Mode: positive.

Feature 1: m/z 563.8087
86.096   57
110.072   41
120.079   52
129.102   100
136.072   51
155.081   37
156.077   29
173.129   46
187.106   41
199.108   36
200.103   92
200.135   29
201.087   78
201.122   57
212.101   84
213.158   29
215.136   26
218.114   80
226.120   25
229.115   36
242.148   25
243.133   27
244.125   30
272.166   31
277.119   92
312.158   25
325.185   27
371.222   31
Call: Fragments with one fitting formula: 86.096 C5H12N+. Possible markers: 86.096 (leucine or isoleucine immonium). RT 3.8 min.

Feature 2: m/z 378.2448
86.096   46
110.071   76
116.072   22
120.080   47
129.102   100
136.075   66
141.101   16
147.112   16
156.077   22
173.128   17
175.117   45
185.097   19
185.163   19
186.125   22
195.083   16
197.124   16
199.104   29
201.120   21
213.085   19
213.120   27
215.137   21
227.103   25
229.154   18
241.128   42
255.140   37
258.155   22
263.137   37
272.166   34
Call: Fragments with one fitting formula: 147.112 C6H15N2O2+, 120.080 C8H10N+, 86.096 C5H12N+. Possible markers: 120.080 (phenylalanine immonium), 86.096 (leucine or isoleucine immonium). RT 3.8 min.

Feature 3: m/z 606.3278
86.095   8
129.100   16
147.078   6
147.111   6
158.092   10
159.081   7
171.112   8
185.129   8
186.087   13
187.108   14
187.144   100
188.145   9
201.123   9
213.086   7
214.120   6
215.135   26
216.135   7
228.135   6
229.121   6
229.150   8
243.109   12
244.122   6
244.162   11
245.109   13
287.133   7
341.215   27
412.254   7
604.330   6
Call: Fragments with one fitting formula: 86.095 C5H12N+. RT 3.8 min.

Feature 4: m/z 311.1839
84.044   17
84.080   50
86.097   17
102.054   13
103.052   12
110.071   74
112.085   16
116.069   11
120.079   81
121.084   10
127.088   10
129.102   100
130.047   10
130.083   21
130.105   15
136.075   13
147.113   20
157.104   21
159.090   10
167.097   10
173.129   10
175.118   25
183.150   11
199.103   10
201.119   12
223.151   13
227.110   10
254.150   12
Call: Fragments with one fitting formula: 116.069 C5H10NO2+, 102.054 C4H8NO2+, 86.097 C5H12N+, 84.080 C5H10N+, 84.044 C4H6NO+. Possible markers: 86.097 (leucine or isoleucine immonium), 84.080 (lysine or pipecolate immonium), 84.044 (glutamate or glutamine fragment). RT 3.8 min.

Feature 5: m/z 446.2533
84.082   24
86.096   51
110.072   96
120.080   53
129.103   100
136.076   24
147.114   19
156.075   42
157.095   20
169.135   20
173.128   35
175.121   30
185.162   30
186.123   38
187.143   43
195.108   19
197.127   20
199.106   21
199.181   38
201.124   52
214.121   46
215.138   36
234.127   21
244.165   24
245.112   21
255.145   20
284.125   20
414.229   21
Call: Neutral losses: CH4O to 414.229. Fragments with one fitting formula: 136.076 C8H10NO+, 86.096 C5H12N+. Possible markers: 136.076 (tyrosine immonium), 86.096 (leucine or isoleucine immonium). RT 3.8 min.

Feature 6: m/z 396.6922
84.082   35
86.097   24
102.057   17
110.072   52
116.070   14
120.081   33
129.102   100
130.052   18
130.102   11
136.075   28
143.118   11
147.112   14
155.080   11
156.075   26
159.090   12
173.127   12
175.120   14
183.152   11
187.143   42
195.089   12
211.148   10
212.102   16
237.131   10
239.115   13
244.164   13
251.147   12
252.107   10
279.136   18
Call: Fragments with one fitting formula: 120.081 C8H10N+, 116.070 C5H10NO2+, 86.097 C5H12N+, 84.082 C5H10N+. Possible markers: 120.081 (phenylalanine immonium), 86.097 (leucine or isoleucine immonium), 84.082 (lysine or pipecolate immonium). RT 3.8 min.

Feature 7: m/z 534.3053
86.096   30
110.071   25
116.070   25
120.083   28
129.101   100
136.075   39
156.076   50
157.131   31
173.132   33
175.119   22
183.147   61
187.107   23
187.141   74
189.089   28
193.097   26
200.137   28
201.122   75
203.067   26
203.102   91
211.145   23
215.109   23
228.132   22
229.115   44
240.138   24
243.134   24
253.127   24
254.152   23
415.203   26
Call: Fragments with one fitting formula: 173.132 C13H17+, 116.070 C5H10NO2+, 86.096 C5H12N+. Possible markers: 86.096 (leucine or isoleucine immonium). RT 3.8 min.

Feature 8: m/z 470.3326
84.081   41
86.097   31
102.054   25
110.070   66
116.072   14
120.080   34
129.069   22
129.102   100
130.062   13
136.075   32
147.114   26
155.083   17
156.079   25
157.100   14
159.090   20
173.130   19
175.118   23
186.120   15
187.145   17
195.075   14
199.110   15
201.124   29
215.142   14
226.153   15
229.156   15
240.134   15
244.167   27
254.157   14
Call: Fragments with one fitting formula: 129.069 C10H9+, 120.080 C8H10N+, 110.070 C5H8N3+, 102.054 C4H8NO2+, 86.097 C5H12N+, 84.081 C5H10N+. Possible markers: 120.080 (phenylalanine immonium), 110.070 (histidine immonium), 86.097 (leucine or isoleucine immonium). RT 3.8 min.

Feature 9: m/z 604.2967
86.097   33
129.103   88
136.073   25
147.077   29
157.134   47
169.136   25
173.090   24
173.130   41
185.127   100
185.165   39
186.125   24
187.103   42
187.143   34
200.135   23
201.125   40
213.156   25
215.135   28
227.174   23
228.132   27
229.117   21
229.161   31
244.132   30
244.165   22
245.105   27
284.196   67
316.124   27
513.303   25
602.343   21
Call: Fragments with one fitting formula: 157.134 C8H17N2O+. RT 3.8 min.

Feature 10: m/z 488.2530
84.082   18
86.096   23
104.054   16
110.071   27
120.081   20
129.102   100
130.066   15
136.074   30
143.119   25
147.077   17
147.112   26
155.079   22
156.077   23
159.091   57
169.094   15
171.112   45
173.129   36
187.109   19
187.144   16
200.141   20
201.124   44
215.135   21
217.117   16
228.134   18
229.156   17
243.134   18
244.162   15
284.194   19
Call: Fragments with one fitting formula: 159.091 C10H11N2+, 130.066 C9H8N+, 120.081 C8H10N+, 86.096 C5H12N+. Possible markers: 159.091 (tryptophan immonium), 130.066 (indole methylene), 120.081 (phenylalanine immonium). RT 3.8 min.

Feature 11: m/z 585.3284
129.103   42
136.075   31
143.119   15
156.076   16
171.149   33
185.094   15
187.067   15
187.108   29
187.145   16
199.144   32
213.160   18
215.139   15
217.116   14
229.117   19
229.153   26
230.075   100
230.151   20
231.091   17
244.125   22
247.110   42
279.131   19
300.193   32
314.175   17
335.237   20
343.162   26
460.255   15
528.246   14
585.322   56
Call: Fragments with one fitting formula: 171.149 C9H19N2O+. RT 3.9 min.

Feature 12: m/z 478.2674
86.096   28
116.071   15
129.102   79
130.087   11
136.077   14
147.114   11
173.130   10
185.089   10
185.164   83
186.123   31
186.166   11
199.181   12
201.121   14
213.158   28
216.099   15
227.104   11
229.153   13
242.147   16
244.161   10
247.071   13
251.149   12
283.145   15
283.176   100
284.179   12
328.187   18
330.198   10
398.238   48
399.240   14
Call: Fragments with one fitting formula: 130.087 C6H12NO2+, 116.071 C5H10NO2+, 86.096 C5H12N+. Possible markers: 86.096 (leucine or isoleucine immonium). RT 3.9 min.

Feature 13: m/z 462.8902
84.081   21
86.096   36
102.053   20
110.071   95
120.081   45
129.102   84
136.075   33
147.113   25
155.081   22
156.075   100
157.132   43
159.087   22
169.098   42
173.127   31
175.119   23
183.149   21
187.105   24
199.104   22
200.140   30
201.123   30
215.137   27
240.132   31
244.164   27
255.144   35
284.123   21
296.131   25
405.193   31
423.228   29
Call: Fragments with one fitting formula: 120.081 C8H10N+, 86.096 C5H12N+, 84.081 C5H10N+. Possible markers: 120.081 (phenylalanine immonium), 86.096 (leucine or isoleucine immonium), 84.081 (lysine or pipecolate immonium). RT 3.9 min.

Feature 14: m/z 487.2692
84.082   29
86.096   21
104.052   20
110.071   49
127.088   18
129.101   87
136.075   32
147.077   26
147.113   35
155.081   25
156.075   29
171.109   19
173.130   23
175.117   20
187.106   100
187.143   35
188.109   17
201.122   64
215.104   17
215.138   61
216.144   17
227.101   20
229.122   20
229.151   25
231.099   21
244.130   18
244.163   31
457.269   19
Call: Fragments with one fitting formula: 86.096 C5H12N+, 84.082 C5H10N+. Possible markers: 86.096 (leucine or isoleucine immonium), 84.082 (lysine or pipecolate immonium). RT 3.9 min.

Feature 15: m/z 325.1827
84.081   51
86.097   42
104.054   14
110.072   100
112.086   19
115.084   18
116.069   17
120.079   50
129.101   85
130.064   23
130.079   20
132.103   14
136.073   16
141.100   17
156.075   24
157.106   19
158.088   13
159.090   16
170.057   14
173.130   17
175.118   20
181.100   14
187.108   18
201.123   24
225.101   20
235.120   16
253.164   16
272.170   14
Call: Fragments with one fitting formula: 86.097 C5H12N+, 84.081 C5H10N+. Possible markers: 86.097 (leucine or isoleucine immonium), 84.081 (lysine or pipecolate immonium). RT 3.9 min.

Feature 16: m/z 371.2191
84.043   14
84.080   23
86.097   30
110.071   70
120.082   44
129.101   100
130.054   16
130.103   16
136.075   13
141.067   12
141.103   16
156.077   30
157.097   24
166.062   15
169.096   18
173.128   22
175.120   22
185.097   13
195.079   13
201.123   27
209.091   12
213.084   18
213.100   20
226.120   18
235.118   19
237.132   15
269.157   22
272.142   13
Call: Fragments with one fitting formula: 86.097 C5H12N+, 84.080 C5H10N+. Possible markers: 86.097 (leucine or isoleucine immonium), 84.080 (lysine or pipecolate immonium). RT 3.9 min.

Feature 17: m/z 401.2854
84.080   28 [C5H10N+]
86.096   36 [C5H12N+]
102.053   27
110.071   100 [C5H8N3+]
112.088   32
115.086   15 [C5H11N2O+]
116.072   17
120.081   71 [C8H10N+]
129.102   72
136.075   33 [C8H10NO+]
140.081   16 [C6H10N3O+]
147.113   14 [C6H15N2O2+]
157.110   14
158.092   14 [C6H12N3O2+]
159.085   13
167.082   15 [C8H11N2O2+]
168.111   14 [C6H12N6+•]
175.117   28
181.058   12 [C6H7N5O2+•]
183.146   24
185.092   15 [C8H13N2O3+]
195.084   13
201.124   18 [C9H17N2O3+]
225.171   53 [C11H21N4O+ (C7H16N2O3 lost)]
255.146   15 [C13H21NO4+•]
271.173   19 [C12H23N4O3+ (C6H14N2O lost)]
288.202   51 [C12H26N5O3+ (C6H11NO lost)]
401.289   24 [C18H37N6O4+ precursor]
Call: [M+H]+ of C18H36N6O4; a weak lead is Ile-Arg-Ile, CCC(C)C(N)C(=O)NC(CCCN=C(N)N)C(=O)NC(C(=O)O)C(C)CC or something close to it. Estimated probability 0.50. RT 3.9 min.
Possible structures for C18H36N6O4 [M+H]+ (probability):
Ile-Arg-Ile, CCC(C)C(N)C(=O)NC(CCCN=C(N)N)C(=O)NC(C(=O)O)C(C)CC: 0.23
Ile-Arg-Leu, CCC(C)C(N)C(=O)NC(CCCN=C(N)N)C(=O)NC(CC(C)C)C(=O)O: 0.15
CCCCC(NC(=O)C(N)C(C)CC)C(=O)NC(CCCN=C(N)N)C(=O)O: 0.06
Leu-Arg-Leu, CC(C)CC(N)C(=O)NC(CCCN=C(N)N)C(=O)NC(CC(C)C)C(=O)O: 0.04
Leu-Arg-Ile, CCC(C)C(NC(=O)C(CCCN=C(N)N)NC(=O)C(N)CC(C)C)C(=O)O: 0.04
none of these: 0.48

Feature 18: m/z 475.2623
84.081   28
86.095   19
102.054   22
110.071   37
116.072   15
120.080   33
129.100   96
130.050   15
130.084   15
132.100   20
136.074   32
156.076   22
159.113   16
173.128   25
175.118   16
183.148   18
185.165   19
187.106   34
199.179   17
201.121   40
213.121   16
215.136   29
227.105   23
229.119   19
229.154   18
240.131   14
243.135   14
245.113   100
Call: Fragments with one fitting formula: 120.080 C8H10N+, 102.054 C4H8NO2+, 86.095 C5H12N+, 84.081 C5H10N+. Possible markers: 120.080 (phenylalanine immonium), 86.095 (leucine or isoleucine immonium), 84.081 (lysine or pipecolate immonium). RT 3.9 min.

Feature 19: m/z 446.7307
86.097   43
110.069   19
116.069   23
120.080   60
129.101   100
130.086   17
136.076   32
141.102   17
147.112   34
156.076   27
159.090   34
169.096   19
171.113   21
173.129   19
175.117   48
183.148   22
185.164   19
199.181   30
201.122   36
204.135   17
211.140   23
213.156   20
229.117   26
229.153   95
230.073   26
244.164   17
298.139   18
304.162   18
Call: Fragments with one fitting formula: 147.112 C6H15N2O2+, 136.076 C8H10NO+, 116.069 C5H10NO2+, 86.097 C5H12N+. Possible markers: 136.076 (tyrosine immonium), 86.097 (leucine or isoleucine immonium). RT 3.9 min.

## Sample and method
Organism: Mus musculus
Instrument: maXis
Preparation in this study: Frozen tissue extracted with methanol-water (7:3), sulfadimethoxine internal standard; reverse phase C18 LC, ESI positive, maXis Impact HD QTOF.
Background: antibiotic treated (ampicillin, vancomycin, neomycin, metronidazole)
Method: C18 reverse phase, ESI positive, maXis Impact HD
Treatment: gavage of Tyrosocholic acid
Health: healthy
Extract: methanol-water (7:3)
Material: duodenum
Study: Antibiotic Mice All Tissue
